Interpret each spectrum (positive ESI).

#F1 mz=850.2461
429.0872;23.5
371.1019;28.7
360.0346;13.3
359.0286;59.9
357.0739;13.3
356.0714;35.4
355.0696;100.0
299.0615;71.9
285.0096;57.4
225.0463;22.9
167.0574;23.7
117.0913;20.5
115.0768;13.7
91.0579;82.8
Reads as siloxane background ion. Confidence 0.95. Retention 6.9 min.

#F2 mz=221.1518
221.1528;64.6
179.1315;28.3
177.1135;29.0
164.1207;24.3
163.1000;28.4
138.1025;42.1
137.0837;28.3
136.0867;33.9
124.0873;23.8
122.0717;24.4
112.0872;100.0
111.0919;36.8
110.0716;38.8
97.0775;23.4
By mass alone: 138.1025 C7H12N3+, 136.0867 C7H10N3+. Ranked ion formulas (unconfirmed): C10H17N6+ (score 0.40, explains 59%). Retention 7.2 min.

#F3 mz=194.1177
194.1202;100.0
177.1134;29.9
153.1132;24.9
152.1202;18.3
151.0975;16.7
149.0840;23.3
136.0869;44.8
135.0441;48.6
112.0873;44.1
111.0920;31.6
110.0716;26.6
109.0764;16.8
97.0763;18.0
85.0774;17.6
Neutral losses: C3H9N to 135.0441. By mass alone: 153.1132 C7H13N4+, 136.0869 C7H10N3+. Retention 7.2 min.

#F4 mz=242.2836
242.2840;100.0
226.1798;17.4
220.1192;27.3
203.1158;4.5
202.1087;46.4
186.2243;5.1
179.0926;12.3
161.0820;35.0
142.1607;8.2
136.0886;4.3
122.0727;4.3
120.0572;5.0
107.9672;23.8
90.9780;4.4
Ion formula probably C16H36N+. Much of the strong signal is not assigned to this ion. Retention 7.3 min.

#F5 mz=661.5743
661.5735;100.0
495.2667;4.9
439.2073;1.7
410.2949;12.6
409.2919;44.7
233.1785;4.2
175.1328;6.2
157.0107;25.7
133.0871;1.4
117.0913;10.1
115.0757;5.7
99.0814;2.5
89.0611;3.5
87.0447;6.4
By mass alone: 117.0913 C6H13O2+, 115.0757 C6H11O2+, 87.0447 C4H7O2+. Ranked ion formulas (unconfirmed): C40H78NaO5+ (score 0.10, explains 52%). Retention 7.4 min.

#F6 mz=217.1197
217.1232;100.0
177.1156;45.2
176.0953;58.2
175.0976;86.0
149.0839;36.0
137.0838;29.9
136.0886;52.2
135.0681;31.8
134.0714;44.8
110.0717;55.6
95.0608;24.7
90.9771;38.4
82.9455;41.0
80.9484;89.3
By mass alone: 134.0714 C7H8N3+, 95.0608 C5H7N2+. Retention 7.5 min.

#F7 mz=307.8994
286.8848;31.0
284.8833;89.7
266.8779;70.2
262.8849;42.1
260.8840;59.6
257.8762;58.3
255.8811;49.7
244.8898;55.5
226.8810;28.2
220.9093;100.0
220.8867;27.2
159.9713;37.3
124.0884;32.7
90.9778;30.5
Reads as inorganic or metal-containing ion. Confidence 0.80. Retention 7.8 min.

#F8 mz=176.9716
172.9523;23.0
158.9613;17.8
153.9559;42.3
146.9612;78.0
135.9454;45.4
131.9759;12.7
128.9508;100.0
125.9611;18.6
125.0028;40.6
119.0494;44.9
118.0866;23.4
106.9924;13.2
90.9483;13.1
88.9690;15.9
Reads as inorganic or metal-containing ion. Confidence 0.80. Retention 8.4 min.

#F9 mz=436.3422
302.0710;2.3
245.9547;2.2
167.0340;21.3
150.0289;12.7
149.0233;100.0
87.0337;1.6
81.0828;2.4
Ion C26H46NO4+, likely [M+NH4]+ of C26H42O4; structure open. Class: Benzene and substituted derivatives. Confidence 0.84. Retention 9.0 min.
Candidates for C26H42O4 [M+NH4]+, with the chance of each: Dinonyl phthalate, CCCCCCCCCOC(=O)c1ccccc1C(=O)OCCCCCCCCC 0.10 | dinonan-2-yl benzene-1,3-dicarboxylate, CCCCCCCC(C)OC(=O)c1cccc(C(=O)OC(C)CCCCCCC)c1 0.03 | Di(2,6-dimethyl-4-heptyl) phthalate, CC(C)CC(CC(C)C)OC(=O)c1ccccc1C(=O)OC(CC(C)C)CC(C)C 0.03 | other 0.84
Peak formulas, by exact mass: 167.0340 C8H7O4+ | 149.0233 C8H5O3+

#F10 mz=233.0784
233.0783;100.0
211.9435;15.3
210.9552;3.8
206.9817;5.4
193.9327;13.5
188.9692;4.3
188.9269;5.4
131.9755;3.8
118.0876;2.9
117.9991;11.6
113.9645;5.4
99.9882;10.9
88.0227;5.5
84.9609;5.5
Composition C11H14NaO4+; not identified further. This ion alone may not settle the call. Retention 9.0 min.

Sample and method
Sample origin: Homo sapiens
Mass spectrometer: Q Exactive
Material: skin swab
Title: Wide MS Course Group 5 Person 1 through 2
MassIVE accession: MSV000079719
